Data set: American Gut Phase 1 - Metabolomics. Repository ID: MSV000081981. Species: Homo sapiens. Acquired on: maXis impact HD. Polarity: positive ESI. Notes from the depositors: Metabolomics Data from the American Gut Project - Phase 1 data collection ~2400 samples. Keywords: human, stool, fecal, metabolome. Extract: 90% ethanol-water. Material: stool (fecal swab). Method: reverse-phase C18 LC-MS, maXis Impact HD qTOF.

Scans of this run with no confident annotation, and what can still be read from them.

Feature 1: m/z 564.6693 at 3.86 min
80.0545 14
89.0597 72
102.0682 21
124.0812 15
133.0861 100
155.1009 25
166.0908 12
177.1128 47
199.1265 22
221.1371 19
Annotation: Low-mass fragments fit 133.0861 C6H13O3+, 89.0597 C4H9O2+.

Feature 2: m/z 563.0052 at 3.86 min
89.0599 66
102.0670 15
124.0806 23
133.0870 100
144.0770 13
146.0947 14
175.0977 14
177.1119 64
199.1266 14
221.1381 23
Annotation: Low-mass fragments fit 144.0770 C5H10N3O2+, 89.0599 C4H9O2+.

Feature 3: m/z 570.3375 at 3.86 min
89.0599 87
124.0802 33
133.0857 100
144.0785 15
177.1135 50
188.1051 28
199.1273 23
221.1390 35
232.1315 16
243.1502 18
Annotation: Low-mass fragments fit 133.0857 C6H13O3+, 89.0599 C4H9O2+.

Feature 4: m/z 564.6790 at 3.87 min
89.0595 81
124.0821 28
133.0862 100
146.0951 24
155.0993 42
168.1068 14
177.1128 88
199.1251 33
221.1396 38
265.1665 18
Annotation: Low-mass fragments fit 133.0862 C6H13O3+, 89.0595 C4H9O2+.

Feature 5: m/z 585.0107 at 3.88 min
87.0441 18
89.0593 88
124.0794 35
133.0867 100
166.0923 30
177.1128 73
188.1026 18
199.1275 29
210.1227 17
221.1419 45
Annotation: Low-mass fragments fit 89.0593 C4H9O2+, 87.0441 C4H7O2+.

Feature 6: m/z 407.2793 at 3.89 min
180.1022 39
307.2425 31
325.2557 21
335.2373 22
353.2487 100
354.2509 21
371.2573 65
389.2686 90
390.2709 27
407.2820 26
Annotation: Losses from the precursor: H2O to 389.2686, 2 H2O to 371.2573. [M+H]+ of C24H38O5; probably 3-alpha-7-beta-12-keto, CC(CCC(=O)O)C1CCC2C3C(O)CC4CC(O)CCC4(C)C3CC(=O)C12C or a near isomer. Class: Steroids and steroid derivatives.
Structure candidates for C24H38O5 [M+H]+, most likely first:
  3-alpha-7-beta-12-keto, CC(CCC(=O)O)C1CCC2C3C(O)CC4CC(O)CCC4(C)C3CC(=O)C12C: 34%
  3alpha,12beta-Dihydroxy-11-oxo-5beta-cholan-24-oic Acid, CC(CCC(=O)O)C1CCC2C3CCC4CC(O)CCC4(C)C3C(=O)C(O)C12C: 8%
  CC(CCC(=O)O)C1CC(=O)C2C3CCC4CC(O)CCC4(C)C3CC(O)C12C: 4%
  CC(CCC(=O)O)C1CCC2C3C(=O)CC4CC(O)CCC4(C)C3C(O)CC12C: 4%
  not listed: 50%

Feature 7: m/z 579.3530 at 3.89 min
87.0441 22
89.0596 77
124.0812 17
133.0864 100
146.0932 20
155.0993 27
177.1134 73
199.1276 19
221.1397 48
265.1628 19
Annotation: Ion formula probably C32H51O9+. This scan alone may not settle the call.

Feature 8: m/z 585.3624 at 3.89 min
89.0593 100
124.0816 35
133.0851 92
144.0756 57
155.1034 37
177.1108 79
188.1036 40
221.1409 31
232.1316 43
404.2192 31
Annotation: Ion formula probably C27H49N6O8+. The call may need more than this one scan.

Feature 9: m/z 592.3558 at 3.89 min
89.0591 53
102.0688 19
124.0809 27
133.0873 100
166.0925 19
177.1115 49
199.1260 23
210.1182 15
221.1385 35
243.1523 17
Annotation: Low-mass fragments fit 89.0591 C4H9O2+.

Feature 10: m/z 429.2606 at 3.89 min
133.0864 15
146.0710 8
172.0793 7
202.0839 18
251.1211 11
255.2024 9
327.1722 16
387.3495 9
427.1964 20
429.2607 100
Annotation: Ion formula probably C24H38NaO5+. Another ion of the same compound would help confirm this.

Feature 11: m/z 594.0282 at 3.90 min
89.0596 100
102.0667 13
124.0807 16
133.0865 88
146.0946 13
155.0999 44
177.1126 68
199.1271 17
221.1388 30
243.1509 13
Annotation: Low-mass fragments fit 133.0865 C6H13O3+, 89.0596 C4H9O2+.

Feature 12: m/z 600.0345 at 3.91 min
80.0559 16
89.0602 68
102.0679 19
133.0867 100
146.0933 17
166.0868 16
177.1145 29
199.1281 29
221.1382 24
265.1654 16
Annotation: Low-mass fragments fit 166.0868 C9H12NO2+, 89.0602 C4H9O2+.

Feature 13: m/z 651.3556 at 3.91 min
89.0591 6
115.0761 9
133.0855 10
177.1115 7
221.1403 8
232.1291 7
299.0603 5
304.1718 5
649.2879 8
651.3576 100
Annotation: Ion formula probably C29H56NaO14+. Another ion of the same compound would help confirm this.

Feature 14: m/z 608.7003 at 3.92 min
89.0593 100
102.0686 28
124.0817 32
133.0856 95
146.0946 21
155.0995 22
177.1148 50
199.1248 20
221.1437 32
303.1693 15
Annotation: Low-mass fragments fit 133.0856 C6H13O3+, 89.0593 C4H9O2+.

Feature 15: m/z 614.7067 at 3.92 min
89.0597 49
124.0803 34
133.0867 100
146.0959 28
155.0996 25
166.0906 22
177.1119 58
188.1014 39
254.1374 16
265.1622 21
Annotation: Low-mass fragments fit 146.0959 C10H12N+, 89.0597 C4H9O2+.
